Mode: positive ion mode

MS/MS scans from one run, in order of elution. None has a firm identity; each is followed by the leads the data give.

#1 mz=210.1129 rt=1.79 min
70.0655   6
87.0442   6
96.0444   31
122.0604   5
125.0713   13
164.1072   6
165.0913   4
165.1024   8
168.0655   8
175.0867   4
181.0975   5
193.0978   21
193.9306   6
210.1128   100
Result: Ion C11H16NO3+, likely [M+H]+ of C11H15NO3; structure open.
Annotated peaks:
  210.1128 C11H16NO3+ precursor
  168.0655 C8H10NO3+ (loss of C3H6)
  165.0913 C10H13O2+ (loss of CH3NO)
  164.1072 C10H14NO+ (loss of CH2O2)
  122.0604 C7H8NO+ (loss of C4H8O2)
  96.0444 C5H6NO+ (loss of C6H10O2)
  87.0442 C4H7O2+ (loss of C7H9NO)
  70.0655 C4H8N+ (loss of C7H8O3)

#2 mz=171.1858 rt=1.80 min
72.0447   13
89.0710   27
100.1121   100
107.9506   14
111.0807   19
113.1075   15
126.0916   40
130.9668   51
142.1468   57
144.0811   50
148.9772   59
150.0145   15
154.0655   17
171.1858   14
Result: Ion C10H23N2+, likely [M+H]+ of C10H22N2; structure open. Some main peaks are unassigned, so the spectrum may be mixed.

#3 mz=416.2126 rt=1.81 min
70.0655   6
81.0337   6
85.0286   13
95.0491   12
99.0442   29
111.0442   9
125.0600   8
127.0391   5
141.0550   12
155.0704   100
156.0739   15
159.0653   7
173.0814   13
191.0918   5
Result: Ion C16H34NO11+, likely [M+NH4]+ of C16H30O11; structure open. Likely class: Organooxygen compounds.
Annotated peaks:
  191.0918 C8H15O5+
  173.0814 C8H13O4+
  159.0653 C7H11O4+
  155.0704 C8H11O3+
  141.0550 C7H9O3+
  127.0391 C6H7O3+
  125.0600 C7H9O2+
  111.0442 C6H7O2+
  99.0442 C5H7O2+
  95.0491 C6H7O+
  85.0286 C4H5O2+
  81.0337 C5H5O+

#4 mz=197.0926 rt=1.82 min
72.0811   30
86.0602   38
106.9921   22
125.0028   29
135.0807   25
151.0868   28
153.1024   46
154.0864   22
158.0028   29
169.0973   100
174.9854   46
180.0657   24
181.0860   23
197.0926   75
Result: Best ion formula, uncertain: C9H13N2O3+.
Annotated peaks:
  197.0926 C9H13N2O3+ precursor
  180.0657 C9H10NO3+ (loss of NH3)
  169.0973 C8H13N2O2+ (loss of CO)
  154.0864 C8H12NO2+ (loss of HNCO)
  153.1024 C8H13N2O+ (loss of CO2)
  151.0868 C8H11N2O+ (loss of CH2O2)
  86.0602 C4H8NO+ (loss of C5H5NO2)
  72.0811 C4H10N+ (loss of C5H3NO3)

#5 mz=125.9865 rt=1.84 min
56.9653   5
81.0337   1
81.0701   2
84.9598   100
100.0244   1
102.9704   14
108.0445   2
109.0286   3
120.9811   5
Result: Probably not a sample metabolite as such: calcium adduct ion, CaC3H4NO2+.

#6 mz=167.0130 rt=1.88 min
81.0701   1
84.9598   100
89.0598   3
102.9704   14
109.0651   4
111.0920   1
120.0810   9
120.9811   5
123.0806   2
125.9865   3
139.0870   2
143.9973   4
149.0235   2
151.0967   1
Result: Likely inorganic or metal-containing ion.

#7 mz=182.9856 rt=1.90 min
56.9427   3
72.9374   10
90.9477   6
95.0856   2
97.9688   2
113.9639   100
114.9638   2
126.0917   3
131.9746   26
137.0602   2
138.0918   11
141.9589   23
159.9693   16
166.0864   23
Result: Likely inorganic or metal-containing ion.

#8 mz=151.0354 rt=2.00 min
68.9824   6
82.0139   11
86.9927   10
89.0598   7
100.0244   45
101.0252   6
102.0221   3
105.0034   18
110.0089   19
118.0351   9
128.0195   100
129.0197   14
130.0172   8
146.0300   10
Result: Probably not a sample metabolite as such: magnesium adduct ion, MgC5H7N2O2+.

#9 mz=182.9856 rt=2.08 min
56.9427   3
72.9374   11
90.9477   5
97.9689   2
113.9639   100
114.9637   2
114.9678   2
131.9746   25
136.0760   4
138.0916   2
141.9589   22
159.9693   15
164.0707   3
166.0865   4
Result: Likely inorganic or metal-containing ion.

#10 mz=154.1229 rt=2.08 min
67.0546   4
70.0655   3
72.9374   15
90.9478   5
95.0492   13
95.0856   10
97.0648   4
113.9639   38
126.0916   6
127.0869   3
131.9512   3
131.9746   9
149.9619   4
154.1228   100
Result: Best ion formula, uncertain: C9H16NO+.

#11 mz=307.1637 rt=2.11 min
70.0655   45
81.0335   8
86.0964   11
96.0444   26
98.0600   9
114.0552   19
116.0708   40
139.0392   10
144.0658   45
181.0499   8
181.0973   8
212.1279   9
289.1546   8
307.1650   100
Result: Best ion formula, uncertain: C14H24N2NaO4+. Another ion of the same compound would help confirm this.
Annotated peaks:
  307.1650 C14H24N2NaO4+ precursor
  212.1279 C11H18NO3+ (loss of C3H6NNaO)
  181.0973 C9H13N2O2+ (loss of C5H11NaO2)
  181.0499 C9H9O4+ (loss of C5H15N2Na)
  144.0658 C6H10NO3+ (loss of C8H14NNaO)
  139.0392 C7H7O3+ (loss of C7H17N2NaO)
  116.0708 C5H10NO2+ (loss of C9H14NNaO2)
  114.0552 C5H8NO2+ (loss of C9H16NNaO2)
  98.0600 C5H8NO+
  96.0444 C5H6NO+
  86.0964 C5H12N+
  81.0335 C5H5O+
  70.0655 C4H8N+

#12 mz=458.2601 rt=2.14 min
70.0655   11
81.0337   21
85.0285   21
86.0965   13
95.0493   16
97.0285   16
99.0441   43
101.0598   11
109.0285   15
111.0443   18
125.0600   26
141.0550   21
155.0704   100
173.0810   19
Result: Ion C19H40NO11+, likely [M+NH4]+ of C19H36O11; structure open. Likely class: Organooxygen compounds.
Possible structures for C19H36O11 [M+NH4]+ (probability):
  COCC1OC(OC2(COC)OC(CO)C(OC)C2OC)C(OC)C(OC)C1OC (18%)
  COCC1OC(O)C(OC)C(OC)C1OC1OC(COC)C(OC)C(OC)C1OC (10%)
  COCC1OC(OC2C(COC)OC(OC)C(OC)C2OC)C(OC)C(OC)C1O (6%)
  COCC1OC(COC)(OC2OC(OC)C(OC)C(OC)C2OC)C(OC)C1OC (5%)
  COCC1OC(COC)(OC2OC(CO)C(OC)C(OC)C2OC)C(OC)C1OC (5%)
  not listed (56%)
Annotated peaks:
  173.0810 C8H13O4+
  155.0704 C8H11O3+
  141.0550 C7H9O3+
  125.0600 C7H9O2+
  111.0443 C6H7O2+
  109.0285 C6H5O2+
  101.0598 C5H9O2+
  99.0441 C5H7O2+
  97.0285 C5H5O2+
  95.0493 C6H7O+
  85.0285 C4H5O2+
  81.0337 C5H5O+

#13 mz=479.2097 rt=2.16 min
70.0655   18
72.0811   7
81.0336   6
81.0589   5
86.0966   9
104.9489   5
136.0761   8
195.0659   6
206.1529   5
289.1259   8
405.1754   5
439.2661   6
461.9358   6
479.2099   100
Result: By mass alone: 136.0761 C8H10NO+, 86.0966 C5H12N+, 81.0336 C5H5O+, 72.0811 C4H10N+, 70.0655 C4H8N+. Possible markers: 136.0761 (tyrosine immonium), 86.0966 (leucine or isoleucine immonium), 70.0655 (proline immonium). No confident formula. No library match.

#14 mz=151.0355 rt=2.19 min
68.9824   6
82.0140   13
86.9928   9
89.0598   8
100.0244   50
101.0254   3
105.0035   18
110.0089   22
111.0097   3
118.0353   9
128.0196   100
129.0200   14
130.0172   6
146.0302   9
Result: Probably not a sample metabolite as such: magnesium adduct ion, MgC5H7N2O2+.

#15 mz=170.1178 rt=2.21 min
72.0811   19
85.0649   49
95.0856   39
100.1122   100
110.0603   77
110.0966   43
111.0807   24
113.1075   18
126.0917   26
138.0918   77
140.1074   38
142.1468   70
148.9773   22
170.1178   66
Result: Ion C9H16NO2+, likely [M+H]+ of C9H15NO2; structure open.
Annotated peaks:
  170.1178 C9H16NO2+ precursor
  140.1074 C8H14NO+ (loss of CH2O)
  138.0918 C8H12NO+ (loss of CH4O)
  126.0917 C7H12NO+ (loss of C2H4O)
  111.0807 C7H11O+ (loss of C2H5NO)
  110.0966 C7H12N+ (loss of C2H4O2)
  110.0603 C6H8NO+ (loss of C3H8O)
  100.1122 C6H14N+ (loss of C3H2O2)
  95.0856 C7H11+ (loss of C2H5NO2)
  85.0649 C5H9O+ (loss of C4H7NO)
  72.0811 C4H10N+ (loss of C5H6O2)

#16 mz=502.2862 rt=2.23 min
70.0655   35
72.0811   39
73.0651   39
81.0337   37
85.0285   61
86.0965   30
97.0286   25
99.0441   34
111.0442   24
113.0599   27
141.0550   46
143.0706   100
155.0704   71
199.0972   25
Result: Ranked ion formulas (unconfirmed): C21H44NO12+ (score 0.89, explains 96%). Assuming C21H44NO12+: main product ions: 199.0972 C10H15O4+, 155.0704 C8H11O3+, 143.0706 C7H11O3+, 141.0550 C7H9O3+, 113.0599 C6H9O2+, 111.0442 C6H7O2+, 99.0441 C5H7O2+, 97.0286 C5H5O2+, 85.0285 C4H5O2+, 81.0337 C5H5O+, 73.0651 C4H9O+. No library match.

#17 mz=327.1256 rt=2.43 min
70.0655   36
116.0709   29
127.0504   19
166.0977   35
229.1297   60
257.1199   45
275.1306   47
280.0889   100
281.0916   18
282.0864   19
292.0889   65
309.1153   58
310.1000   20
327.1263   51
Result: [M+H]+ of C19H19ClN2O; a weak lead is OC1Cc2cccnc2C(=C2CCNCC2)c2ccc(Cl)cc21 or something close to it. Likely class: Benzazepines.
Possible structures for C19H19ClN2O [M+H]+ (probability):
  OC1Cc2cccnc2C(=C2CCNCC2)c2ccc(Cl)cc21 (11%)
  OC1Cc2cc(Cl)ccc2C(=C2CCNCC2)c2ncccc21 (9%)
  [O-][n+]1cccc2c1C(=C1CCNCC1)c1ccc(Cl)cc1CC2 (4%)
  OC1(C2CCNCC2)c2ccc(Cl)cc2C=Cc2cccnc21 (3%)
  not listed (73%)
Annotated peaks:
  327.1263 C19H20ClN2O+ precursor
  310.1000 C19H17ClNO+ (loss of NH3)
  309.1153 C19H18ClN2+ (loss of H2O)
  292.0889 C19H15ClN+ (loss of H2O + NH3)
  280.0889 C18H15ClN+ (loss of CH5NO)
  257.1199 C19H15N+•
  70.0655 C4H8N+

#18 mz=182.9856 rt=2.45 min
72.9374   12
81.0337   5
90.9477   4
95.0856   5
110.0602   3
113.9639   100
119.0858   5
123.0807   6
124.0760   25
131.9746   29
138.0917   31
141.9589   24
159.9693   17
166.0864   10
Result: Likely inorganic or metal-containing ion.

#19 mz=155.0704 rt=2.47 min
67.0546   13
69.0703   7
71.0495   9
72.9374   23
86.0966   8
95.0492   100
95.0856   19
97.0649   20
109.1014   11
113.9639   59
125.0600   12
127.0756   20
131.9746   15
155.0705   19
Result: Ion C8H11O3+, likely [M+H]+ of C8H10O3; structure open.
Annotated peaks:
  155.0705 C8H11O3+ precursor
  127.0756 C7H11O2+ (loss of CO)
  125.0600 C7H9O2+ (loss of CH2O)
  97.0649 C6H9O+ (loss of C2H2O2)
  95.0492 C6H7O+ (loss of C2H4O2)
  71.0495 C4H7O+ (loss of C4H4O2)
  69.0703 C5H9+ (loss of C3H2O3)
  67.0546 C5H7+ (loss of C3H4O3)

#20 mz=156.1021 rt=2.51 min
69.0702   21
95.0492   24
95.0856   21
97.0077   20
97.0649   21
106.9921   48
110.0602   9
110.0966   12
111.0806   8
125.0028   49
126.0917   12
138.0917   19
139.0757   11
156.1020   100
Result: Ion C8H14NO2+, likely [M+H]+ of C8H13NO2; structure open.
Annotated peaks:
  156.1020 C8H14NO2+ precursor
  139.0757 C8H11O2+ (loss of NH3)
  138.0917 C8H12NO+ (loss of H2O)
  126.0917 C7H12NO+ (loss of CH2O)
  111.0806 C7H11O+ (loss of CH3NO)
  110.0966 C7H12N+ (loss of CH2O2)
  110.0602 C6H8NO+ (loss of C2H6O)
  97.0649 C6H9O+ (loss of C2H5NO)
  95.0856 C7H11+ (loss of CH3NO2)
  95.0492 C6H7O+ (loss of C2H7NO)
  69.0702 C5H9+ (loss of C3H5NO2)

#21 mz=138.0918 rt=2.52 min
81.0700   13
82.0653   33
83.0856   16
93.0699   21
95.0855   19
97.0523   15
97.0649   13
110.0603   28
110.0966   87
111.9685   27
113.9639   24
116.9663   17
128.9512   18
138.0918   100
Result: Best ion formula, uncertain: C8H12NO+.
Annotated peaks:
  138.0918 C8H12NO+ precursor
  110.0966 C7H12N+ (loss of CO)
  110.0603 C6H8NO+ (loss of C2H4)
  97.0649 C6H9O+ (loss of C2H3N)
  95.0855 C7H11+ (loss of HNCO)
  93.0699 C7H9+ (loss of CH3NO)
  83.0856 C6H11+ (loss of C2HNO)
  82.0653 C5H8N+ (loss of C3H4O)
  81.0700 C6H9+ (loss of C2H3NO)

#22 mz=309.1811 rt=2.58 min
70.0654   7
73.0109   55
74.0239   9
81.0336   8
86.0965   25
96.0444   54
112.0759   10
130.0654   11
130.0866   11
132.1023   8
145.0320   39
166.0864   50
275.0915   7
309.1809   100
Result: Best ion formula, uncertain: C16H25N2O4+.
Annotated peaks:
  309.1809 C16H25N2O4+ precursor
  166.0864 C9H12NO2+ (loss of C7H13NO2)
  132.1023 C6H14NO2+ (loss of C10H11NO2)
  130.0866 C6H12NO2+ (loss of C10H13NO2)
  130.0654 C9H8N+ (loss of C7H17NO4)
  112.0759 C6H10NO+ (loss of C10H15NO3)
  96.0444 C5H6NO+
  86.0965 C5H12N+
  81.0336 C5H5O+
  74.0239 C2H4NO2+
  70.0654 C4H8N+

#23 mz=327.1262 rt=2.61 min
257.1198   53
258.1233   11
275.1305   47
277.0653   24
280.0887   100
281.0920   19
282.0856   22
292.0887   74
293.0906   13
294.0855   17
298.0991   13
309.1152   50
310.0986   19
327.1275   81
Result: [M+H]+ of C19H19ClN2O; a weak lead is OC1Cc2cccnc2C(=C2CCNCC2)c2ccc(Cl)cc21 or something close to it. Likely class: Benzazepines.
Possible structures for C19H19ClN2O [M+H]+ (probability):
  OC1Cc2cccnc2C(=C2CCNCC2)c2ccc(Cl)cc21 (11%)
  OC1Cc2cc(Cl)ccc2C(=C2CCNCC2)c2ncccc21 (9%)
  [O-][n+]1cccc2c1C(=C1CCNCC1)c1ccc(Cl)cc1CC2 (4%)
  OC1(C2CCNCC2)c2ccc(Cl)cc2C=Cc2cccnc21 (3%)
  not listed (73%)
Annotated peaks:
  327.1275 C19H20ClN2O+ precursor
  309.1152 C19H18ClN2+ (loss of H2O)
  298.0991 C18H17ClNO+ (loss of CH3N)
  292.0887 C19H15ClN+ (loss of H2O + NH3)
  280.0887 C18H15ClN+ (loss of CH5NO)
  277.0653 C18H12ClN+•
  257.1198 C19H15N+•

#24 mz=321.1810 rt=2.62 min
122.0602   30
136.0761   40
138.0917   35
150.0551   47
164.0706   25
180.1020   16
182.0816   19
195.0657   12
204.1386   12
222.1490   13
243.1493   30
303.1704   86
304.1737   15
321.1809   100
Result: Best ion formula, uncertain: C17H25N2O4+. This scan alone may not settle the call.
Annotated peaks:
  321.1809 C17H25N2O4+ precursor
  303.1704 C17H23N2O3+ (loss of H2O)
  243.1493 C15H19N2O+ (loss of C2H6O3)
  222.1490 C13H20NO2+ (loss of C4H5NO2)
  204.1386 C13H18NO+ (loss of C4H7NO3)
  195.0657 C10H11O4+ (loss of C7H14N2)
  182.0816 C9H12NO3+ (loss of C8H13NO)
  180.1020 C10H14NO2+ (loss of C7H11NO2)
  164.0706 C9H10NO2+ (loss of C8H15NO2)
  150.0551 C8H8NO2+ (loss of C9H17NO2)
  138.0917 C8H12NO+ (loss of C9H13NO3)
  136.0761 C8H10NO+ (loss of C9H15NO3)
  122.0602 C7H8NO+ (loss of C10H17NO3)

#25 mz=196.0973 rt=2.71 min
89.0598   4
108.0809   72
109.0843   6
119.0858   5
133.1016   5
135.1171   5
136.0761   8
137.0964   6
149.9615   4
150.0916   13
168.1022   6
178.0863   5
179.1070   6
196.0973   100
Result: Best ion formula, uncertain: C10H14NO3+.
Possible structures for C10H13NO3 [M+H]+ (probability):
  3-(5-formyl-2,4-dimethyl-1H-pyrrol-3-yl)propanoic acid, Cc1[nH]c(C=O)c(C)c1CCC(=O)O (14%)
  not listed (86%)
Annotated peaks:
  196.0973 C10H14NO3+ precursor
  178.0863 C10H12NO2+ (loss of H2O)
  168.1022 C9H14NO2+ (loss of CO)
  150.0916 C9H12NO+ (loss of CH2O2)
  137.0964 C9H13O+ (loss of CHNO2)
  136.0761 C8H10NO+ (loss of C2H4O2)
  119.0858 C9H11+ (loss of CH3NO3)
  108.0809 C7H10N+ (loss of C3H4O3)
  89.0598 C4H9O2+ (loss of C6H5NO)

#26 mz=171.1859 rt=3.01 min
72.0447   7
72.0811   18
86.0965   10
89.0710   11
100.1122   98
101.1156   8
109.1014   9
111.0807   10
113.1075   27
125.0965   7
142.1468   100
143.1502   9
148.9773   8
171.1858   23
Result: Ion C10H23N2+, likely [M+H]+ of C10H22N2; structure open.
Annotated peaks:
  171.1858 C10H23N2+ precursor
  113.1075 C6H13N2+ (loss of C4H10)
  100.1122 C6H14N+ (loss of C4H9N)
  86.0965 C5H12N+ (loss of C5H11N)
  72.0811 C4H10N+ (loss of C6H13N)

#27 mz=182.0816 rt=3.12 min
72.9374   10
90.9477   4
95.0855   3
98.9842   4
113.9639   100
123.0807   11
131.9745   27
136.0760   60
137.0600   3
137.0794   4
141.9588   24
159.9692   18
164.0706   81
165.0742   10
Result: Best ion formula, uncertain: C9H12NO3+. Some main peaks are unassigned, so the spectrum may be mixed.

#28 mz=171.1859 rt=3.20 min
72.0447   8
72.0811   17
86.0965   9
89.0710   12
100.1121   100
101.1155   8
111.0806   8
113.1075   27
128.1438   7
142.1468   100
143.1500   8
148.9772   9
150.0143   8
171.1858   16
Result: Ion C10H23N2+, likely [M+H]+ of C10H22N2; structure open.
Possible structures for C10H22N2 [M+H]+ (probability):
  N,N,N',N'-tetraethylethene-1,2-diamine, CCN(C=CN(CC)CC)CC (15%)
  not listed (85%)
Annotated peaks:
  171.1858 C10H23N2+ precursor
  128.1438 C8H18N+ (loss of C2H5N)
  113.1075 C6H13N2+ (loss of C4H10)
  100.1121 C6H14N+ (loss of C4H9N)
  86.0965 C5H12N+ (loss of C5H11N)
  72.0811 C4H10N+ (loss of C6H13N)

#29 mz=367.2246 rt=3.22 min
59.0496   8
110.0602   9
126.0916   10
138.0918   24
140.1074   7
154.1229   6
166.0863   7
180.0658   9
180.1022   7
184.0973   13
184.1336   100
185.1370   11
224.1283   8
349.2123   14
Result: By mass alone: 154.1229 C9H16NO+, 140.1074 C8H14NO+, 138.0918 C8H12NO+, 126.0916 C7H12NO+, 110.0602 C6H8NO+, 59.0496 C3H7O+. No confident formula. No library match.
